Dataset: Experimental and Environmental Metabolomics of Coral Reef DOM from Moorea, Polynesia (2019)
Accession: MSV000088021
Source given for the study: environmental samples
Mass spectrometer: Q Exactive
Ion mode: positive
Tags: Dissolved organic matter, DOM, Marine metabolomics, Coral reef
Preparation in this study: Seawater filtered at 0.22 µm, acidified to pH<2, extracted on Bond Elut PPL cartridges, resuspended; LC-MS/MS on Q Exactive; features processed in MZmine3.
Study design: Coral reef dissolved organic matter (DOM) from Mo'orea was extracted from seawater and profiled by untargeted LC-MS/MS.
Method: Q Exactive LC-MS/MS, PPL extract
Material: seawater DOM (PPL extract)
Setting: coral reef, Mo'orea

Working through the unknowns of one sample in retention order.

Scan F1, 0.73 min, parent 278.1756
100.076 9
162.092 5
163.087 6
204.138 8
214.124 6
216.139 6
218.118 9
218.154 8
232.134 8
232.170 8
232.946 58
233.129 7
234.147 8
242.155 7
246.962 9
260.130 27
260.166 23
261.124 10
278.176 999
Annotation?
Ion formula probably C16H24NO3+.

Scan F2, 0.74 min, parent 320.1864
85.029 7 C4H5O2+
95.049 7 C6H7O+
111.044 8 C6H7O2+
112.076 6 C6H10NO+
160.097 6 C7H14NO3+
176.144 9 C12H18N+
188.071 10 C11H10NO2+
201.113 13 C10H17O4+
204.139 7 C13H18NO+
206.050 33
208.134 7 C12H18NO2+
220.134 8 C13H18NO2+
230.154 18 C15H20NO+ (C3H6O3 lost)
246.150 12 C15H20NO2+ (C3H6O2 lost)
258.150 12 C16H20NO2+ (C2H6O2 lost)
274.180 6 C17H24NO2+ (CH2O2 lost)
275.139 9
284.166 6 C18H22NO2+ (2 H2O lost)
302.150 17
302.177 26
303.135 14
320.187 999 C18H26NO4+ (precursor)
Annotation?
Ion formula probably C18H26NO4+. A better scan would help confirm this. Confidence 0.80.

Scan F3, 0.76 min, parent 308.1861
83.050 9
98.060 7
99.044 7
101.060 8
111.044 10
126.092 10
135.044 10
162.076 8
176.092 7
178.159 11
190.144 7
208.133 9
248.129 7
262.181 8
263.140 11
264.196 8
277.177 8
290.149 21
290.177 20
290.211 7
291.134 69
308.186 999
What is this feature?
The ion is C17H26NO4+. A better scan would help confirm this.

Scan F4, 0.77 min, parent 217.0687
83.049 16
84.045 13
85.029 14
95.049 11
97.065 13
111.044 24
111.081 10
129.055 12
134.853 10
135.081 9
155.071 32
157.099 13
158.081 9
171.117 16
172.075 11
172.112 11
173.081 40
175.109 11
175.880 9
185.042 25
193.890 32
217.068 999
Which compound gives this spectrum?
Ion formula probably C7H14NaO6+. A better scan would help confirm this.

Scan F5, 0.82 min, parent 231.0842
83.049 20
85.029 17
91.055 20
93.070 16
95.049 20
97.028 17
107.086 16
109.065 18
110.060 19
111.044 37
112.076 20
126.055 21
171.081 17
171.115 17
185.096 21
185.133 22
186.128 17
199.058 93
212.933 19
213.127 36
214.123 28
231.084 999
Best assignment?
Losses from the precursor: CH4O to 199.058. Small ions: 126.055 C6H8NO2+, 112.076 C6H10NO+, 110.060 C6H8NO+, 107.086 C8H11+, 95.049 C6H7O+, 93.070 C7H9+, 91.055 C7H7+. Commonly read as 91.055 (benzyl or tropylium), though other structures fit. Formula: undetermined. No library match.

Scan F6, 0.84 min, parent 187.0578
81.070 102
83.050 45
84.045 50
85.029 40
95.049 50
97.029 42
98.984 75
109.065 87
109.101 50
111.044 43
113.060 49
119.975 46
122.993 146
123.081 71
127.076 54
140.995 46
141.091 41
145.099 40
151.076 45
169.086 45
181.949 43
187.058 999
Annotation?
Ion formula probably C6H12NaO5+. A better scan would help confirm this.

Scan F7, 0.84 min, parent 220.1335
83.049 25 C5H7O+
85.065 19 C5H9O+
86.060 24 C4H8NO+
98.060 25 C5H8NO+
99.044 42 C5H7O2+
110.060 60 C6H8NO+
111.044 30 C6H7O2+
113.060 55 C6H9O2+
124.076 31 C7H10NO+ (C6H8O lost)
125.060 39 C7H9O2+ (C6H9N lost)
126.055 19 C6H8NO2+ (C7H10 lost)
128.071 36 C6H10NO2+ (C7H8 lost)
140.070 20 C7H10NO2+ (C6H8 lost)
142.086 96 C7H12NO2+ (C6H6 lost)
143.070 19
152.071 29 C8H10NO2+ (C5H8 lost)
170.081 23
174.128 19 C12H16N+ (CH2O2 lost)
184.097 53
202.107 83
202.123 40 C13H16NO+ (H2O lost)
220.133 999 C13H18NO2+ (precursor)
Annotation?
C13H18NO2+; most likely C13H17NO2 as [M+H]+. No structure assigned. Confidence 0.78.

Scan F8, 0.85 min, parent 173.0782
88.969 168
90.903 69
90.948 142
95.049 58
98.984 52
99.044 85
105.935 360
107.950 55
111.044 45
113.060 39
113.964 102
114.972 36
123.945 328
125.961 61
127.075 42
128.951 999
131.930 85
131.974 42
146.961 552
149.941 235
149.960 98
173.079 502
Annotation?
Likely inorganic or metal-containing ion. A better scan would help confirm this. Confidence 0.74.

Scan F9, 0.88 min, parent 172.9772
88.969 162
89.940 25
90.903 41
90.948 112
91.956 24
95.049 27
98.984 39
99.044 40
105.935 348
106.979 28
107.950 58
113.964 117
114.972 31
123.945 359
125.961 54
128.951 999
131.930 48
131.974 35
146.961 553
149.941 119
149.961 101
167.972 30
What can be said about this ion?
Likely inorganic or metal-containing ion. Confidence 0.80.

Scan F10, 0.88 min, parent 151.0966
81.070 11
82.014 13
86.993 23
89.060 999 C4H9O2+ (*CCOCCO)
93.070 11
95.086 11
100.024 88
105.003 46
105.070 18
107.070 41 C4H11O3+ (C2H4O lost)
109.065 12
109.076 45
110.009 17
110.060 16
118.035 15
123.081 14
128.019 169
133.086 28
146.030 18
151.097 38 C6H15O4+ (precursor)
What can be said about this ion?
Likely Triethylene glycol, OCCOCCOCCO (C6H14O4, [M+H]+). Likely class: Organooxygen compounds. Confidence 0.80.
Structure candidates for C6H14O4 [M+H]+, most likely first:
80% Triethylene glycol, OCCOCCOCCO
20% other

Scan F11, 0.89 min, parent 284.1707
83.049 225 C5H7O+
97.029 835 C5H5O2+
99.044 248 C5H7O2+
111.044 477 C6H7O2+
112.051 475
113.023 322 C5H5O3+
125.060 365 C7H9O2+
127.039 999 C6H7O3+
135.044 239 C8H7O2+
139.039 726 C7H7O3+
152.057 674
153.055 386 C8H9O3+
155.034 246 C7H7O4+
157.050 335
169.049 254
171.066 546 C8H11O4+
181.050 330
199.060 507
213.076 872
217.071 418
231.085 320
249.098 276
Best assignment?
Ion formula probably C11H26NO7+. This ion alone may not settle the call. Confidence 0.75.

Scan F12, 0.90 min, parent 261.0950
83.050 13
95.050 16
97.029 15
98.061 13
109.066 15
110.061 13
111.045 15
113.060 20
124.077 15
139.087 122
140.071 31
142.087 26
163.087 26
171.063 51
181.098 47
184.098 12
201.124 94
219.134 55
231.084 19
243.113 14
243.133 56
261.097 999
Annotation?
Losses from the precursor: CH2O to 231.084. Small ions: 142.087 C7H12NO2+, 140.071 C7H10NO2+, 139.087 C7H11N2O+, 97.029 C5H5O2+. Formula: undetermined. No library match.

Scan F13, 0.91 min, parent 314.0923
75.044 39
85.029 126 C4H5O2+
87.044 163 C4H7O2+
97.029 683 C5H5O2+
99.044 36
111.044 43 C6H7O2+
115.039 172 C5H7O3+
117.055 30
127.039 47 C6H7O3+
129.055 68 C6H9O3+
133.050 215 C5H9O4+
136.062 999 C5H6N5+
143.016 60 C6H7O2S+
147.066 63 C6H11O4+
164.057 50 C6H6N5O+
169.050 51 C8H9O4+
178.072 38
211.061 57
229.071 44
247.082 37
296.083 62
314.092 138 C11H16N5O4S+ (precursor)
Identity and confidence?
[M+H]+ of C11H15N5O4S; a weak lead is 5'-Deoxy-5'-(methylsulfinyl)adenosine, C[S+]([O-])CC1OC(n2cnc3c(N)ncnc32)C(O)C1O or something close to it. Confidence 0.60.
Structure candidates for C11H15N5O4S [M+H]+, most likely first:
10% 5'-Deoxy-5'-(methylsulfinyl)adenosine, C[S+]([O-])CC1OC(n2cnc3c(N)ncnc32)C(O)C1O
90% other

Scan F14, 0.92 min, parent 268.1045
136.062 999 C5H6N5+ protonated adenine
250.140 14
268.103 114 C10H14N5O4+ (precursor)
Identity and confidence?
Likely Adenosine, Nc1ncnc2c1ncn2C1OC(CO)C(O)C1O (C10H13N5O4, [M+H]+). Likely class: Purine nucleosides. Confidence 0.75.
Structure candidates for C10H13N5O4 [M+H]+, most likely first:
75% Adenosine, Nc1ncnc2c1ncn2C1OC(CO)C(O)C1O
25% other

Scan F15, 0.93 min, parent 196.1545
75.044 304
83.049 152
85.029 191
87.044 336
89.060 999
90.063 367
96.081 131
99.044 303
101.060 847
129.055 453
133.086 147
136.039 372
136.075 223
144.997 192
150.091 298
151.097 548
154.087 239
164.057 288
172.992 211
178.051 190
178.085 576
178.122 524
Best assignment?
Ion formula probably C8H22NO4+.
